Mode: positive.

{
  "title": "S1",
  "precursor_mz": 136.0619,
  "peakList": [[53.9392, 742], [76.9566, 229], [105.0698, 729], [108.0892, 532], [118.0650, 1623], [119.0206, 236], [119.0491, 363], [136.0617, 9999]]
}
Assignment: Ion formula C5H6N5+; adduct and structure open. This scan alone may not settle the call. Retention time: 271 s.

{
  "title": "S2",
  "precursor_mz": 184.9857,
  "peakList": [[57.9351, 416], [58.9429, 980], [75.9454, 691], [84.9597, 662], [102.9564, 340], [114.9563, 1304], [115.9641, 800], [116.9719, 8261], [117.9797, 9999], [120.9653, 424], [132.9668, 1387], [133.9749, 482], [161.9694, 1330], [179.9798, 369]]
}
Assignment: Reads as inorganic or metal-containing ion. Retention time: 273 s.

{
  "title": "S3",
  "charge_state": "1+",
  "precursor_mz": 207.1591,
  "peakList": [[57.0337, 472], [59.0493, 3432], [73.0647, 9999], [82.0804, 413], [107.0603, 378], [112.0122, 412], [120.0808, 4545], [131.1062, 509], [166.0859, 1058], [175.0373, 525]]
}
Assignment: Fragments with one fitting formula: 131.1062 C7H15O2+, 120.0808 C8H10N+, 73.0647 C4H9O+, 59.0493 C3H7O+. Possible markers: 120.0808 (phenylalanine immonium). No confident formula. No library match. Retention time: 274 s.

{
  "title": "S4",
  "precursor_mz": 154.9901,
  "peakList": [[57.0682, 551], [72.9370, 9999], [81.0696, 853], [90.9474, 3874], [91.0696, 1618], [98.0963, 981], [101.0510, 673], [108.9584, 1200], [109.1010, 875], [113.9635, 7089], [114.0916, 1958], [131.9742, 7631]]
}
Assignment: Reads as inorganic or metal-containing ion. Retention time: 276 s.

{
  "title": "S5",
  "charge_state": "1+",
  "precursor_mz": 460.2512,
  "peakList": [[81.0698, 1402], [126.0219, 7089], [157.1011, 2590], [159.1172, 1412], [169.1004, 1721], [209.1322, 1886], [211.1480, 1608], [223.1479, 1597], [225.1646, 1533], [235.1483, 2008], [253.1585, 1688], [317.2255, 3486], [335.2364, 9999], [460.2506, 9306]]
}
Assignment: Best ion formula, uncertain: C26H38NO4S+. Retention time: 276 s.
Assigned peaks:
460.2506: precursor
335.2364: C24H31O+ (C2H7NO3S lost)
317.2255: C24H29+ (C2H9NO4S lost)
253.1585: C18H21O+
235.1483: C18H19+
225.1646: C17H21+
223.1479: C17H19+
211.1480: C16H19+
209.1322: C16H17+
169.1004: C13H13+
159.1172: C12H15+
157.1011: C12H13+
126.0219: C2H8NO3S+
81.0698: C6H9+

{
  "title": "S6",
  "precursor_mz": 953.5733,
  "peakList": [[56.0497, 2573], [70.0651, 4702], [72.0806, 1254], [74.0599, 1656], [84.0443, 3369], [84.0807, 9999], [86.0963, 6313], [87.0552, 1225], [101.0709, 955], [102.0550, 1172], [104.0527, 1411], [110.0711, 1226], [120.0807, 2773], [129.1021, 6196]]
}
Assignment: Fragments with one fitting formula: 129.1021 C6H13N2O+, 120.0807 C8H10N+, 110.0711 C5H8N3+, 102.0550 C4H8NO2+, 101.0709 C4H9N2O+, 87.0552 C3H7N2O+, 86.0963 C5H12N+, 84.0807 C5H10N+, 84.0443 C4H6NO+, 74.0599 C3H8NO+, 72.0806 C4H10N+, 70.0651 C4H8N+, 56.0497 C3H6N+. Possible markers: 120.0807 (phenylalanine immonium), 86.0963 (leucine or isoleucine immonium), 84.0807 (lysine or pipecolate immonium). No confident formula. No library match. Retention time: 277 s.

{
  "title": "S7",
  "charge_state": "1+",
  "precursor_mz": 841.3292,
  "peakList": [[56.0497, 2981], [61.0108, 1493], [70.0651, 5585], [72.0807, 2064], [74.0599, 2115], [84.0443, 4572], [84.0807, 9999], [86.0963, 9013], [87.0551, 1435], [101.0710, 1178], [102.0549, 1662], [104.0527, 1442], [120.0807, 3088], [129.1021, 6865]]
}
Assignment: Fragments with one fitting formula: 129.1021 C6H13N2O+, 120.0807 C8H10N+, 102.0549 C4H8NO2+, 101.0710 C4H9N2O+, 87.0551 C3H7N2O+, 86.0963 C5H12N+, 84.0807 C5H10N+, 84.0443 C4H6NO+, 74.0599 C3H8NO+, 72.0807 C4H10N+, 70.0651 C4H8N+, 56.0497 C3H6N+. Possible markers: 120.0807 (phenylalanine immonium), 86.0963 (leucine or isoleucine immonium), 84.0807 (lysine or pipecolate immonium). No confident formula. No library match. Retention time: 277 s.

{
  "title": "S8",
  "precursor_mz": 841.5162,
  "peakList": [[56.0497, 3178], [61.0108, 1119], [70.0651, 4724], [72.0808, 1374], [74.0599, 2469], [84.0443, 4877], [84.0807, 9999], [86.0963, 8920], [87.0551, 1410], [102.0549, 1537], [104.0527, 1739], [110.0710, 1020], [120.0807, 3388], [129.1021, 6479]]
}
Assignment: Fragments with one fitting formula: 129.1021 C6H13N2O+, 120.0807 C8H10N+, 110.0710 C5H8N3+, 102.0549 C4H8NO2+, 87.0551 C3H7N2O+, 86.0963 C5H12N+, 84.0807 C5H10N+, 84.0443 C4H6NO+, 74.0599 C3H8NO+, 72.0808 C4H10N+, 70.0651 C4H8N+, 56.0497 C3H6N+. Possible markers: 120.0807 (phenylalanine immonium), 86.0963 (leucine or isoleucine immonium), 84.0807 (lysine or pipecolate immonium). No confident formula. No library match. Retention time: 277 s.

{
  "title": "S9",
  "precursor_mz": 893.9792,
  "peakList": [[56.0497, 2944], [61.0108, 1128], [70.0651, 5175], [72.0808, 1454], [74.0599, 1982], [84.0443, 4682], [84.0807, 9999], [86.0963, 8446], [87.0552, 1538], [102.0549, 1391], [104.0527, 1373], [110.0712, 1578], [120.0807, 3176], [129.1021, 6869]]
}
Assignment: Fragments with one fitting formula: 129.1021 C6H13N2O+, 120.0807 C8H10N+, 110.0712 C5H8N3+, 102.0549 C4H8NO2+, 87.0552 C3H7N2O+, 86.0963 C5H12N+, 84.0807 C5H10N+, 84.0443 C4H6NO+, 74.0599 C3H8NO+, 72.0808 C4H10N+, 70.0651 C4H8N+, 56.0497 C3H6N+. Possible markers: 120.0807 (phenylalanine immonium), 110.0712 (histidine immonium), 86.0963 (leucine or isoleucine immonium). No confident formula. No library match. Retention time: 277 s.

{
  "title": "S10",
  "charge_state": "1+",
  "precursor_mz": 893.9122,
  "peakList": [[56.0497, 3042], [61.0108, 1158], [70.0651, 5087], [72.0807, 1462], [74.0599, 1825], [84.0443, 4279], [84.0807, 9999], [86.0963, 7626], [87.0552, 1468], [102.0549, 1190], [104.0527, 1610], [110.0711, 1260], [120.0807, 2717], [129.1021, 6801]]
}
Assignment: Fragments with one fitting formula: 129.1021 C6H13N2O+, 120.0807 C8H10N+, 110.0711 C5H8N3+, 102.0549 C4H8NO2+, 87.0552 C3H7N2O+, 86.0963 C5H12N+, 84.0807 C5H10N+, 84.0443 C4H6NO+, 74.0599 C3H8NO+, 72.0807 C4H10N+, 70.0651 C4H8N+, 56.0497 C3H6N+. Possible markers: 120.0807 (phenylalanine immonium), 86.0963 (leucine or isoleucine immonium), 84.0807 (lysine or pipecolate immonium). No confident formula. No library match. Retention time: 277 s.

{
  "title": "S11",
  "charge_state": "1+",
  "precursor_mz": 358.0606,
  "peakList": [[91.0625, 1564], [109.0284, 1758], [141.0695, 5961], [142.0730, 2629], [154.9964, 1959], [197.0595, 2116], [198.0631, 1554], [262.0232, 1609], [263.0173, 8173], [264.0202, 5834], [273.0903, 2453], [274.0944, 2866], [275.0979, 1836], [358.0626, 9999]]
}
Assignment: Reads as metal adduct ion. Retention time: 277 s.

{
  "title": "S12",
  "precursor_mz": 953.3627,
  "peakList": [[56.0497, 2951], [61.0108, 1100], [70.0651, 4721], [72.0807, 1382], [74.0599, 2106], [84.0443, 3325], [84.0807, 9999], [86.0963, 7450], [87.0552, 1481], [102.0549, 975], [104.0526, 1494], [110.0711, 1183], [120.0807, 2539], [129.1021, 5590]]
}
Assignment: Fragments with one fitting formula: 129.1021 C6H13N2O+, 120.0807 C8H10N+, 110.0711 C5H8N3+, 102.0549 C4H8NO2+, 87.0552 C3H7N2O+, 86.0963 C5H12N+, 84.0807 C5H10N+, 84.0443 C4H6NO+, 74.0599 C3H8NO+, 72.0807 C4H10N+, 70.0651 C4H8N+, 56.0497 C3H6N+. Possible markers: 120.0807 (phenylalanine immonium), 86.0963 (leucine or isoleucine immonium), 84.0807 (lysine or pipecolate immonium). No confident formula. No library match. Retention time: 278 s.

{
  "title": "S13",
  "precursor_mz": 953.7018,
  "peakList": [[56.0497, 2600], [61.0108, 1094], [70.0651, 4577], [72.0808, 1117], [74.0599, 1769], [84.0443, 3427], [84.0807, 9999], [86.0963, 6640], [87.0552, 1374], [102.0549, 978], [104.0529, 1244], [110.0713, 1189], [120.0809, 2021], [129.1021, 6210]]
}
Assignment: Fragments with one fitting formula: 129.1021 C6H13N2O+, 120.0809 C8H10N+, 110.0713 C5H8N3+, 102.0549 C4H8NO2+, 87.0552 C3H7N2O+, 86.0963 C5H12N+, 84.0807 C5H10N+, 84.0443 C4H6NO+, 74.0599 C3H8NO+, 72.0808 C4H10N+, 70.0651 C4H8N+, 56.0497 C3H6N+. Possible markers: 120.0809 (phenylalanine immonium), 86.0963 (leucine or isoleucine immonium), 84.0807 (lysine or pipecolate immonium). No confident formula. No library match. Retention time: 278 s.

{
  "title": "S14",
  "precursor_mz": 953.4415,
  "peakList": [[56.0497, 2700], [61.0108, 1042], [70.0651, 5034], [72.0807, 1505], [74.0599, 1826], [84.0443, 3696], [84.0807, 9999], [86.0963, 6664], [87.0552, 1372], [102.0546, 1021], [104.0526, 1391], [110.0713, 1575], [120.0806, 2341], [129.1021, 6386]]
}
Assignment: Fragments with one fitting formula: 129.1021 C6H13N2O+, 120.0806 C8H10N+, 110.0713 C5H8N3+, 102.0546 C4H8NO2+, 87.0552 C3H7N2O+, 86.0963 C5H12N+, 84.0807 C5H10N+, 84.0443 C4H6NO+, 74.0599 C3H8NO+, 72.0807 C4H10N+, 70.0651 C4H8N+, 56.0497 C3H6N+. Possible markers: 120.0806 (phenylalanine immonium), 110.0713 (histidine immonium), 86.0963 (leucine or isoleucine immonium). No confident formula. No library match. Retention time: 278 s.

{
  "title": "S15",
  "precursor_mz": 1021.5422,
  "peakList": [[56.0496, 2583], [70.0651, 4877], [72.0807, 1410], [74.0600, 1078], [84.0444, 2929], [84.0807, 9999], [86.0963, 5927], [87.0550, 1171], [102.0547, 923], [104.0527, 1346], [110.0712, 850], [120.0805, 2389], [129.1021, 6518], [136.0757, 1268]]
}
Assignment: Fragments with one fitting formula: 136.0757 C8H10NO+, 129.1021 C6H13N2O+, 120.0805 C8H10N+, 110.0712 C5H8N3+, 102.0547 C4H8NO2+, 87.0550 C3H7N2O+, 86.0963 C5H12N+, 84.0807 C5H10N+, 84.0444 C4H6NO+, 74.0600 C3H8NO+, 72.0807 C4H10N+, 70.0651 C4H8N+, 56.0496 C3H6N+. Possible markers: 120.0805 (phenylalanine immonium), 86.0963 (leucine or isoleucine immonium), 84.0807 (lysine or pipecolate immonium). No confident formula. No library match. Retention time: 278 s.

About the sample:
Species: Mus musculus
Mass spectrometer: Q Exactive
Preparation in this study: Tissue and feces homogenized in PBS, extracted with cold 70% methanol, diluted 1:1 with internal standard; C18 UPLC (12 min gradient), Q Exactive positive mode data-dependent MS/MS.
Material: gallbladder
Extract: 70% methanol
Project: BAAT knockout mouse metabolome
Tags: Mouse, bile acid, BAAT
